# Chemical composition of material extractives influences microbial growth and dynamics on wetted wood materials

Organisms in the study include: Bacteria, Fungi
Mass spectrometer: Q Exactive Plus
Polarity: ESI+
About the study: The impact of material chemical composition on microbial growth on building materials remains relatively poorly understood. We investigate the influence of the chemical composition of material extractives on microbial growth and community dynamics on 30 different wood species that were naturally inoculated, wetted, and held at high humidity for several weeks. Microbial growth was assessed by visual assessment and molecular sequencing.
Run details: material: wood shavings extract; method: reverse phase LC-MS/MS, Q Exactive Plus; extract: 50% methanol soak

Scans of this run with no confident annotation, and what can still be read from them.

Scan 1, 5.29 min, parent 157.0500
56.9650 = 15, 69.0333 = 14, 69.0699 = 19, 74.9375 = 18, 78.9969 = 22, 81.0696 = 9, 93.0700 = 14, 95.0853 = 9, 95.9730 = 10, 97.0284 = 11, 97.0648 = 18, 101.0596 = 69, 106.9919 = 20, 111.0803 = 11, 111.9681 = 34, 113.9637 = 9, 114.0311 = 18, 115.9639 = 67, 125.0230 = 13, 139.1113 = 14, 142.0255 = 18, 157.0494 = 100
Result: The ion is C7H9O4+. Another ion of the same compound would help confirm this.

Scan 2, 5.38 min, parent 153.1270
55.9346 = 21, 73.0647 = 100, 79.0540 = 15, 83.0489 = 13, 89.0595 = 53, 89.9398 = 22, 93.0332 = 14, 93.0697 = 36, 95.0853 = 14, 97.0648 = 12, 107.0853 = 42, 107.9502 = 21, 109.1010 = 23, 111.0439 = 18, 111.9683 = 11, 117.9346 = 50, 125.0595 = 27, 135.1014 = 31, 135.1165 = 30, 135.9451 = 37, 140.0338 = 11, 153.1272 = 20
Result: C10H17O+; most likely C10H16O as [M+H]+. No structure assigned.

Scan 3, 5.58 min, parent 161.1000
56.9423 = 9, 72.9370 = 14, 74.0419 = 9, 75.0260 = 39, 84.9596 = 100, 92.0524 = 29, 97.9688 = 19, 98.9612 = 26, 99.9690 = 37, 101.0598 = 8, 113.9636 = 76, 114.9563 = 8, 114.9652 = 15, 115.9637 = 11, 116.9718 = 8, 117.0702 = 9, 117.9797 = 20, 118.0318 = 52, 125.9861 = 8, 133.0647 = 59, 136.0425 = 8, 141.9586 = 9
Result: Unknown.

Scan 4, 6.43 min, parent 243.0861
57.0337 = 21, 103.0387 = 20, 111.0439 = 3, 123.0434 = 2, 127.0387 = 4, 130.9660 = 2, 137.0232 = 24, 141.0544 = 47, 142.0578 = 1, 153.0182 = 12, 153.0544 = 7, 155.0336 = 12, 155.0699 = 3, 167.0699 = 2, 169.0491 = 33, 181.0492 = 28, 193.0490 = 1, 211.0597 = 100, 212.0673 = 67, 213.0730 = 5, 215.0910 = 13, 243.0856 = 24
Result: C11H15O6+; most likely C11H14O6 as [M+H]+. No structure assigned.
Peak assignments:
  m/z 57.0337 C3H5O+
  m/z 103.0387 C4H7O3+
  m/z 127.0387 C6H7O3+
  m/z 137.0232 C7H5O3+
  m/z 141.0544 C7H9O3+
  m/z 153.0182 C7H5O4+ (C4H10O2 lost)
  m/z 153.0544 C8H9O3+ (C3H6O3 lost)
  m/z 155.0336 C7H7O4+ (C4H8O2 lost)
  m/z 169.0491 C8H9O4+ (C3H6O2 lost)
  m/z 181.0492 C9H9O4+ (C2H6O2 lost)
  m/z 211.0597 C10H11O5+ (CH4O lost)
  m/z 215.0910 C10H15O5+ (CO lost)
  m/z 243.0856 C11H15O6+ precursor

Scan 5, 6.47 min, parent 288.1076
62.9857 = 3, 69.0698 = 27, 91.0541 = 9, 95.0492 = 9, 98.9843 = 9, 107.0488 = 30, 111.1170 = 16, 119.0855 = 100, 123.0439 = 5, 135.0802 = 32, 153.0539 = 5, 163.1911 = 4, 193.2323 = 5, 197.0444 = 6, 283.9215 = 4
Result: Tentative composition C12H18NO7+.
Peak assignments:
  m/z 69.0698 C5H9+
  m/z 91.0541 C7H7+
  m/z 95.0492 C6H7O+
  m/z 107.0488 C7H7O+
  m/z 111.1170 C8H15+
  m/z 119.0855 C9H11+
  m/z 123.0439 C7H7O2+
  m/z 135.0802 C9H11O+
  m/z 153.0539 C8H9O3+
  m/z 197.0444 C9H9O5+ (C3H9NO2 lost)

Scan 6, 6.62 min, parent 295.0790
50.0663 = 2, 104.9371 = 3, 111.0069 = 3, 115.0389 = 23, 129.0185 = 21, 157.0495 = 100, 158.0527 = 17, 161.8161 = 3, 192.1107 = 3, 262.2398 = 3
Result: Tentative composition C14H15O7+.
Peak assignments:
  m/z 115.0389 C5H7O3+
  m/z 129.0185 C5H5O4+
  m/z 157.0495 C7H9O4+

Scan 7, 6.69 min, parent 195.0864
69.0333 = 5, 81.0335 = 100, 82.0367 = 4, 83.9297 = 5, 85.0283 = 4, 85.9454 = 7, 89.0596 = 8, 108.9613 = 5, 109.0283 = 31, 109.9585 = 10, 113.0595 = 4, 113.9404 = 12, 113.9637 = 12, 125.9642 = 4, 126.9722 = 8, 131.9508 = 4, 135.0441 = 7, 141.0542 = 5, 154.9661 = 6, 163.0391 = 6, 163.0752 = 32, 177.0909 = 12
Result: [M+H]+ of C7H14O6; a weak lead is Quebrachitol, COC1C(O)C(O)C(O)C(O)C1O or something close to it. Likely class: Organooxygen compounds.
Candidates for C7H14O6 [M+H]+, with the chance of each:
  21% Quebrachitol, COC1C(O)C(O)C(O)C(O)C1O
  79% not listed
Peak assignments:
  m/z 69.0333 C4H5O+
  m/z 81.0335 C5H5O+
  m/z 89.0596 C4H9O2+
  m/z 109.0283 C6H5O2+ (CH10O4 lost)
  m/z 113.0595 C6H9O2+ (CH6O4 lost)
  m/z 141.0542 C7H9O3+ (3 H2O lost)

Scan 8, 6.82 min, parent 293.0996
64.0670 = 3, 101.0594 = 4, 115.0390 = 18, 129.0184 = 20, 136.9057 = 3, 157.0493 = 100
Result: Tentative composition C13H18NaO6+. Another ion of the same compound would help confirm this.
Peak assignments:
  m/z 101.0594 C5H9O2+
  m/z 115.0390 C5H7O3+
  m/z 129.0184 C5H5O4+
  m/z 157.0493 C7H9O4+

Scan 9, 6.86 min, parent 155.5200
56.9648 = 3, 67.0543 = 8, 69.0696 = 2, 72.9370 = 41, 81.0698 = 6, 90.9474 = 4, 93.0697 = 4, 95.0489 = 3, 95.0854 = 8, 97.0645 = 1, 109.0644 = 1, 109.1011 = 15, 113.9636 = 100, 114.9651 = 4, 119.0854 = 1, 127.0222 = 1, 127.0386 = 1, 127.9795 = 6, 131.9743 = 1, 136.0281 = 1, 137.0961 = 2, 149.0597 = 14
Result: No confident match or formula.

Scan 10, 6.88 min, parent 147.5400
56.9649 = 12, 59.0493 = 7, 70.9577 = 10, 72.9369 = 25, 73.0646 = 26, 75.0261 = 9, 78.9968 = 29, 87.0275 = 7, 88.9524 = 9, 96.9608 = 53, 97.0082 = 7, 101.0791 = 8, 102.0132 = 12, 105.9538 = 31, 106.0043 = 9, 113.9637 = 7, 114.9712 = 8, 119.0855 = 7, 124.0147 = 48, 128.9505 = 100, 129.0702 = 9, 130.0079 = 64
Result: Unassigned.

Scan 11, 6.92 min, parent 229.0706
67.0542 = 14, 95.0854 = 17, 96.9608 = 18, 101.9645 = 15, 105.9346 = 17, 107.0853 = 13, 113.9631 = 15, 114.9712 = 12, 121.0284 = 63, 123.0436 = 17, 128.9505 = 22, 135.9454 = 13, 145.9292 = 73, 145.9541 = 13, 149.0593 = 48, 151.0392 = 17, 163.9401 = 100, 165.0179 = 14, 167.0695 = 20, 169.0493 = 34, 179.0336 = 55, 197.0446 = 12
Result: Tentative composition C10H13O6+.
Peak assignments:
  m/z 67.0542 C5H7+
  m/z 95.0854 C7H11+
  m/z 107.0853 C8H11+
  m/z 121.0284 C7H5O2+
  m/z 123.0436 C7H7O2+
  m/z 149.0593 C9H9O2+ (CH4O4 lost)
  m/z 151.0392 C8H7O3+ (C2H6O3 lost)
  m/z 165.0179 C8H5O4+ (C2H8O2 lost)
  m/z 167.0695 C9H11O3+ (CH2O3 lost)
  m/z 169.0493 C8H9O4+ (C2H4O2 lost)
  m/z 179.0336 C9H7O4+ (CH6O2 lost)
  m/z 197.0446 C9H9O5+ (CH4O lost)

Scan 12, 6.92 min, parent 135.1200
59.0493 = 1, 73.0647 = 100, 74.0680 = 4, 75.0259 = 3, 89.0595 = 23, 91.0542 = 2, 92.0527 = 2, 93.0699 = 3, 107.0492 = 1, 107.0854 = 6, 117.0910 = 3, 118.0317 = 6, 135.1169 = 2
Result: Unassigned.

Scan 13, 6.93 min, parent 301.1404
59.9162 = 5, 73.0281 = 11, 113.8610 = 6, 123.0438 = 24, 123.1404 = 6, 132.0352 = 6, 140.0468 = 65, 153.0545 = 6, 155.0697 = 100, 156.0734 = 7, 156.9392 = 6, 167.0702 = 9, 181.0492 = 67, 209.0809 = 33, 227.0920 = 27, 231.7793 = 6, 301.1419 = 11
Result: Tentative composition C16H22NaO4+. Another ion of the same compound would help confirm this.
Peak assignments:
  m/z 73.0281 C3H5O2+
  m/z 123.0438 C7H7O2+
  m/z 153.0545 C8H9O3+
  m/z 155.0697 C8H11O3+
  m/z 167.0702 C9H11O3+
  m/z 181.0492 C9H9O4+
  m/z 209.0809 C11H13O4+ (C5H9Na lost)
  m/z 301.1419 C16H22NaO4+ precursor

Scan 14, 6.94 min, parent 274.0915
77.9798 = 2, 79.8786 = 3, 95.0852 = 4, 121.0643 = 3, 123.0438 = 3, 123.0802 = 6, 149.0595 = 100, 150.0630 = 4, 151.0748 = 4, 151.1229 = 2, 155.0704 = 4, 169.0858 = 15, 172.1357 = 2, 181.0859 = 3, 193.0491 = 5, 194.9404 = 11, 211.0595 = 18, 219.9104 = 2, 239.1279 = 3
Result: C11H16NO7+; most likely C11H12O7 as [M+NH4]+. No structure assigned.
Peak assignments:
  m/z 123.0802 C8H11O+
  m/z 149.0595 C9H9O2+
  m/z 169.0858 C9H13O3+
  m/z 193.0491 C10H9O4+ (CH7NO3 lost)
  m/z 211.0595 C10H11O5+ (CH5NO2 lost)

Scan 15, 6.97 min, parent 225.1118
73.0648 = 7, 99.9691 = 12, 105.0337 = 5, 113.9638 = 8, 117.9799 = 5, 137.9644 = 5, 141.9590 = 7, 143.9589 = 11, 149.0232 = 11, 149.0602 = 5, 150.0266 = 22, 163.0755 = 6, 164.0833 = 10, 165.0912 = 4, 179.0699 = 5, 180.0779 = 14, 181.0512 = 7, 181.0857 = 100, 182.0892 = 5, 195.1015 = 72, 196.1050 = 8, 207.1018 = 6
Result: C12H17O4+; most likely C12H16O4 as [M+H]+. No structure assigned.
Peak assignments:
  m/z 73.0648 C4H9O+
  m/z 105.0337 C7H5O+
  m/z 149.0602 C9H9O2+ (C3H8O2 lost)
  m/z 163.0755 C10H11O2+ (C2H6O2 lost)
  m/z 165.0912 C10H13O2+ (C2H4O2 lost)
  m/z 179.0699 C10H11O3+ (C2H6O lost)
  m/z 181.0857 C10H13O3+ (C2H4O lost)
  m/z 195.1015 C11H15O3+ (CH2O lost)
  m/z 207.1018 C12H15O3+ (H2O lost)

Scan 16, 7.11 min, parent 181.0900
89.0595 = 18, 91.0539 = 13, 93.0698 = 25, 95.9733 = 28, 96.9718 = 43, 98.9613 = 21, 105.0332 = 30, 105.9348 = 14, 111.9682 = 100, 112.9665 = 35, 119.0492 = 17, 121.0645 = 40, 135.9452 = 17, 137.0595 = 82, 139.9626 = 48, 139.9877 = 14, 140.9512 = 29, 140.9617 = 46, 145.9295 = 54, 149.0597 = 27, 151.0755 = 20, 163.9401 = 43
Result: Small ions: 89.0595 C4H9O2+. Commonly read as 89.0595 (polyethylene glycol unit), though other structures fit.

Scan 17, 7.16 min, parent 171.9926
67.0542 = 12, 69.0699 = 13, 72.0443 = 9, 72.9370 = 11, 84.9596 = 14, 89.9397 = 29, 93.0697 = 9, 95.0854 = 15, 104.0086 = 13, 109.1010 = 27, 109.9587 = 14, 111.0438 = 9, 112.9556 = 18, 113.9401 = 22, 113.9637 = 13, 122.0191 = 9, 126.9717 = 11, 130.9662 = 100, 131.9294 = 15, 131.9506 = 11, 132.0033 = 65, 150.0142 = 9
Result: Likely inorganic or metal-containing ion.

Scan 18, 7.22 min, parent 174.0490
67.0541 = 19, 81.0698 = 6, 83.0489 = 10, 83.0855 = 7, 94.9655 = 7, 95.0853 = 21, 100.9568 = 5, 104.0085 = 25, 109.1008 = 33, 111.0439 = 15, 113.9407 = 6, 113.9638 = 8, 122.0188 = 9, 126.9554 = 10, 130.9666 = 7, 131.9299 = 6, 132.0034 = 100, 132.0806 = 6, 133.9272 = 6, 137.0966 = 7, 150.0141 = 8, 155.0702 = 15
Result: Unknown.

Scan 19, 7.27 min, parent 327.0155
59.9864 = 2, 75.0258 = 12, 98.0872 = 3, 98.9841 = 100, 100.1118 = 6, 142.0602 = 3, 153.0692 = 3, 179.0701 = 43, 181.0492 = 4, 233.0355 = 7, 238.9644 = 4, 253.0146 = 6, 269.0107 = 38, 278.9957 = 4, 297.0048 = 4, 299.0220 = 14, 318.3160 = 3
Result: Precursor loses CO to 299.0220. Small ions: 100.1118 C6H14N+.

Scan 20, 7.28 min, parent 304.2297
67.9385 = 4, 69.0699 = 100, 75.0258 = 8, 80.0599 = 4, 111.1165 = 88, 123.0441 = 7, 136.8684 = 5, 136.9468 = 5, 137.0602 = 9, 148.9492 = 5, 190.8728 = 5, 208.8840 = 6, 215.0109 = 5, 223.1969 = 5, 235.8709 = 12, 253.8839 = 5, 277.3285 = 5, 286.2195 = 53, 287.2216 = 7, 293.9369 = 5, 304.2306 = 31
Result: Precursor loses H2O to 286.2195. Small ions: 111.1165 C8H15+, 69.0699 C5H9+. Formula candidates: C16H34NO2S+ (52% of fragment height).

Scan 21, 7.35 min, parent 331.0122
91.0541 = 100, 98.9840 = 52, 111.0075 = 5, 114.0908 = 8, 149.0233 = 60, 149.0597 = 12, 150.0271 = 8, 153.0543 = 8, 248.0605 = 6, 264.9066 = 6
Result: Small ions: 111.0075 C5H3O3+, 91.0541 C7H7+. Commonly read as 91.0541 (benzyl or tropylium), though other structures fit.

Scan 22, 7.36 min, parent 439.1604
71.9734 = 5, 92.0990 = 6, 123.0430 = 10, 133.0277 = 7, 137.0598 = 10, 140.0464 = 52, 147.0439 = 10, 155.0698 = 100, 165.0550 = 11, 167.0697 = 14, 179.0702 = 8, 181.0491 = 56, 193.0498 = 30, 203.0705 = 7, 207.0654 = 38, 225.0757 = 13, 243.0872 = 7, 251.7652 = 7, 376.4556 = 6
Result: C21H27O10+; most likely C21H26O10 as [M+H]+. No structure assigned.
Peak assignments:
  m/z 123.0430 C7H7O2+
  m/z 133.0277 C8H5O2+
  m/z 137.0598 C8H9O2+
  m/z 147.0439 C9H7O2+
  m/z 155.0698 C8H11O3+
  m/z 165.0550 C9H9O3+
  m/z 167.0697 C9H11O3+
  m/z 179.0702 C10H11O3+
  m/z 181.0491 C9H9O4+
  m/z 193.0498 C10H9O4+
  m/z 203.0705 C12H11O3+
  m/z 207.0654 C11H11O4+
  m/z 225.0757 C11H13O5+
  m/z 243.0872 C11H15O6+
